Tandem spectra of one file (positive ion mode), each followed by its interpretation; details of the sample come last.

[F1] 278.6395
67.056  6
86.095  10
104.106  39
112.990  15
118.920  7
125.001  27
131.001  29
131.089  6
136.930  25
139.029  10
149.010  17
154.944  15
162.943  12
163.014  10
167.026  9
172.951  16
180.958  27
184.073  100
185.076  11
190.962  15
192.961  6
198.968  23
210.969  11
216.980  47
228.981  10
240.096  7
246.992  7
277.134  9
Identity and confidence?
Unknown. tR 391 s.

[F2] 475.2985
251.047  95 = C12H12O4P+
252.052  12
269.059  3
307.053  4
307.112  100
308.113  17
309.117  3
363.173  83 = C20H28O4P+
364.174  30
419.238  11
Which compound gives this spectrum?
C28H44O4P+; most likely C28H43O4P as [M+H]+. No structure assigned. A better scan would help confirm this. tR 500 s.
Candidates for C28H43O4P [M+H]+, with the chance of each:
  bis(2,4-ditert-butylphenyl) hydrogen phosphate, CC(C)(C)c1ccc(OP(=O)(O)Oc2ccc(C(C)(C)C)cc2C(C)(C)C)c(C(C)(C)C)c1, p=0.36
  bis(2,6-ditert-butylphenyl) hydrogen phosphate, CC(C)(C)c1cccc(C(C)(C)C)c1OP(=O)(O)Oc1c(C(C)(C)C)cccc1C(C)(C)C, p=0.05
  bis(4-tert-butylphenyl) 2-ethylhexyl phosphate, CCCCC(CC)COP(=O)(Oc1ccc(C(C)(C)C)cc1)Oc1ccc(C(C)(C)C)cc1, p=0.03
  CC(C)(C)CC(C)(C)c1ccc(OP(=O)(O)Oc2ccc(C(C)(C)CC(C)(C)C)cc2)cc1, p=0.03
  something else, p=0.53

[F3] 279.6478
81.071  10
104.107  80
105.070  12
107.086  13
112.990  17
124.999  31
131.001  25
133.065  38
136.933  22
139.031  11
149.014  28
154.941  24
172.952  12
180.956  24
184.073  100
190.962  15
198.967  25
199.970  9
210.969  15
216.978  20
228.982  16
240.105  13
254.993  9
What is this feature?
Reads as inorganic or metal-containing ion. A better scan would help confirm this. tR 410 s.

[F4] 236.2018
67.054  3 = C5H7+
69.070  3 = C5H9+
79.058  2
81.033  14 = C5H5O+
81.070  10 = C6H9+
86.097  3 = C5H12N+
95.050  4 = C6H7O+
107.087  2
109.065  4 = C7H9O+
109.103  3
112.075  13 = C6H10NO+
122.096  3 = C8H12N+
123.115  3
124.114  6
133.099  4
138.090  13
138.128  3 = C9H16N+ loss of C6H10O
150.095  3
151.111  14 = C10H15O+ loss of C5H11N
152.106  6 = C9H14NO+ loss of C6H12
164.107  4 = C10H14NO+ loss of C5H12
166.124  5
168.173  2
179.130  3 = C11H17NO+•
182.194  2
194.191  2 = C13H24N+ loss of C2H2O
208.205  11 = C14H26N+ loss of CO
236.201  100 = C15H26NO+ (precursor)
What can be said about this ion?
Likely the lipid FA 10:2 amide of piperidine (C15H25NO, [M+H]+). tR 425 s.

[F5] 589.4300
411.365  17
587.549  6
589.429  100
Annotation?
Best ion formula, uncertain: C30H62NaO9+. This ion alone may not settle the call. tR 511 s.

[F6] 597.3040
95.088  5
98.984  8 = H4O4P+
109.102  3
149.134  3
155.011  16 = C3H8O5P+
173.024  3
263.236  8 = C18H31O+
317.062  4
335.072  7
337.275  100 = C21H37O3+
338.279  26
339.280  5
What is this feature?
Tentatively the lipid LPI 18:2 (C27H49O12P, [M+H]+). tR 396 s.

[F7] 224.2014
67.054  8 = C5H7+
69.071  4 = C5H9+
79.056  3
81.033  26 = C5H5O+
81.070  19 = C6H9+
84.043  5
91.052  4
95.049  20 = C6H7O+
96.044  5 = C5H6NO+
98.060  20 = C5H8NO+
100.112  8 = C6H14N+
105.069  4 = C8H9+
107.086  5 = C8H11+
109.065  9 = C7H9O+
109.101  12 = C8H13+
111.068  3
112.076  12 = C6H10NO+
123.117  14 = C9H15+
126.092  7 = C7H12NO+ loss of C7H14
133.098  7
150.129  6
151.112  25 = C10H15O+ loss of C4H11N
152.108  8
154.124  9
167.128  4
168.139  63 = C10H18NO+ loss of C4H8
169.143  4
224.202  100 = C14H26NO+ (precursor)
Which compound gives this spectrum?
Likely the lipid FA 10:2 amide of isobutylamine (C14H25NO, [M+H]+). tR 408 s.

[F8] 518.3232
86.097  4 = C5H12N+
104.106  34 = C5H14NO+
146.982  16 = C2H5NaO4P+
184.074  5
313.275  17
314.277  3
459.249  100 = C21H41NaO7P+ loss of C3H9N
460.252  23
461.255  5
478.333  6
518.323  12 = C24H50NNaO7P+ (precursor)
What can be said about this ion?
Tentatively the lipid LPC 16:0 (C24H50NO7P, [M+Na]+). A better scan would help confirm this. tR 422 s.

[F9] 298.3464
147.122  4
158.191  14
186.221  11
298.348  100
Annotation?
Composition C20H44N+; not identified further. A better scan would help confirm this. tR 441 s.

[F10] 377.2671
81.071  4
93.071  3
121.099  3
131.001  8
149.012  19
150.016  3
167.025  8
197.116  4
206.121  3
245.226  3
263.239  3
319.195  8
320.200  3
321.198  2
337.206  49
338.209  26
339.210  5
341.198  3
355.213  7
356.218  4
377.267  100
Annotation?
Composition C21H38NaO4+; not identified further. This ion alone may not settle the call. tR 489 s.

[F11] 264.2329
81.031  8
95.084  5
112.076  12 = C6H10NO+
138.091  10 = C8H12NO+
179.142  5
264.232  100 = C17H30NO+ (precursor)
Identity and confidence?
C17H30NO+; most likely C17H29NO as [M+H]+. No structure assigned. tR 476 s.
Candidates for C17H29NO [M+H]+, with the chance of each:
  CC(C)C1CCC2=CC(=NO)CCC2(C)C1C(C)C, p=0.33
  5,9-dimethyl-1-piperidin-1-yldeca-2,8-dien-1-one, CC(C)=CCCC(C)CC=CC(=O)N1CCCCC1, p=0.08
  N,N,3,7,11-pentamethyldodeca-2,6,10-trienamide, CC(C)=CCCC(C)=CCCC(C)=CC(=O)N(C)C, p=0.05
  something else, p=0.54

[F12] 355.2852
67.054  12 = C5H7+
79.054  10 = C6H7+
81.071  33 = C6H9+
91.054  8 = C7H7+
93.069  17 = C7H9+
95.085  64 = C7H11+
97.100  8
105.070  13 = C8H9+
107.085  14 = C8H11+
109.101  48 = C8H13+
119.085  20 = C9H11+
121.101  28 = C9H13+
123.117  21 = C9H15+
133.101  33 = C10H13+
135.117  31 = C10H15+
137.132  25 = C10H17+
147.117  32 = C11H15+
149.131  25
151.149  15
161.132  36 = C12H17+
163.148  30 = C12H19+
175.150  29
189.162  8
245.227  59 = C18H29+
246.228  11
263.238  100 = C18H31O+ loss of C3H8O3
264.242  11
337.274  25 = C21H37O3+ loss of H2O
Identity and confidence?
C21H39O4+; most likely C21H38O4 as [M+H]+. No structure assigned. tR 489 s.

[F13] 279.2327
67.055  24 = C5H7+
79.053  14
81.070  84 = C6H9+
91.053  10
93.070  22 = C7H9+
95.085  100 = C7H11+
96.086  9
105.044  8
105.072  6
107.086  29 = C8H11+
109.101  37 = C8H13+
119.083  9
121.098  7
123.077  8
123.117  11 = C9H15+
131.084  16
133.102  7
135.117  40 = C10H15+
137.132  11 = C10H17+
145.101  14 = C11H13+
147.116  6 = C11H15+
149.131  16
159.118  10
163.112  7 = C11H15O+
173.129  10
191.146  9
236.202  10
279.230  9 = C18H31O2+ (precursor)
What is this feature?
Likely the lipid FA 18:3 (C18H30O2, [M+H]+). tR 425 s.

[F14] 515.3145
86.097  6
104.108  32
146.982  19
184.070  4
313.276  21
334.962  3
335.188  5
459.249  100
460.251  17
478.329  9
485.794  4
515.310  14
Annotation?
Precursor loses C4H8 to 459.249. By mass alone: 104.108 C5H14NO+, 86.097 C5H12N+. Possible markers: 104.108 (choline). tR 422 s.

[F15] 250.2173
67.054  3 = C5H7+
72.081  7 = C4H10N+
81.033  12 = C5H5O+
81.068  3
95.054  3
95.082  5
98.060  18 = C5H8NO+
119.085  3 = C9H11+
124.076  13 = C7H10NO+
136.076  7 = C8H10NO+
150.090  6
152.107  9 = C9H14NO+ loss of C7H14
165.113  4
166.124  4
179.140  6
196.209  4
222.223  5
250.218  100 = C16H28NO+ (precursor)
Best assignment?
Tentatively the lipid FA 12:2 amide of pyrrolidine (C16H27NO, [M+H]+). tR 448 s.

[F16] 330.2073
98.058  7
105.032  4
135.044  100 = C8H7O2+
136.045  3
149.061  22 = C9H9O2+
154.122  3
208.168  3
330.207  12 = C20H28NO3+ (precursor)
Best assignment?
Best ion formula, uncertain: C20H28NO3+. This ion alone may not settle the call. tR 417 s.

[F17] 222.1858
67.054  3 = C5H7+
72.082  2 = C4H10N+
81.034  11 = C5H5O+
81.069  4 = C6H9+
83.050  2
95.048  4
98.060  17 = C5H8NO+
105.071  2
108.081  3 = C7H10N+
110.097  6 = C7H12N+
122.095  2
123.104  2
124.076  12 = C7H10NO+ loss of C7H14
124.110  2
136.076  5 = C8H10NO+ loss of C6H14
137.084  5 = C8H11NO+•
138.091  3 = C8H12NO+ loss of C6H12
139.100  3
150.091  9 = C9H12NO+ loss of C5H12
151.111  11 = C10H15O+ loss of C4H9N
152.108  5
153.110  2
164.110  3
165.114  5 = C10H15NO+•
166.121  4
168.175  4 = C11H22N+ loss of C3H2O
194.192  10
222.185  100 = C14H24NO+ (precursor)
What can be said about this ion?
Likely the lipid FA 10:2 amide of pyrrolidine (C14H23NO, [M+H]+). tR 396 s.

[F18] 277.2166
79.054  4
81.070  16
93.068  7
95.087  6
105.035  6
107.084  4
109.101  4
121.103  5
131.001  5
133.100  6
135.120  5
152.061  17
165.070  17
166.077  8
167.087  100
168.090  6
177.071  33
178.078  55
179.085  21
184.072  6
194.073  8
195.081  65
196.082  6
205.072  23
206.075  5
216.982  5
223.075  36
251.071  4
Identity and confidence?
Composition C18H29O2+; not identified further. A better scan would help confirm this. Some main peaks are unassigned, so the spectrum may be mixed. tR 420 s.

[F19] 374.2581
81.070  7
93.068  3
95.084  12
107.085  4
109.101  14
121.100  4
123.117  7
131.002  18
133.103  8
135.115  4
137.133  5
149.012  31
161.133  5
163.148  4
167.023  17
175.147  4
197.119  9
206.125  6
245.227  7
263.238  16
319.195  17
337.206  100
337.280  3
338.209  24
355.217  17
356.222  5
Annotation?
By mass alone: 161.133 C12H17+, 123.117 C9H15+, 109.101 C8H13+, 81.070 C6H9+. tR 489 s.

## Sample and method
Source given for the study: food metagenome
Instrument: maXis
This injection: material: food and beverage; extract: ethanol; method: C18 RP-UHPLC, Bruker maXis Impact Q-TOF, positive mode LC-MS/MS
Dataset: Global Foodomics dataset 3500
Accession: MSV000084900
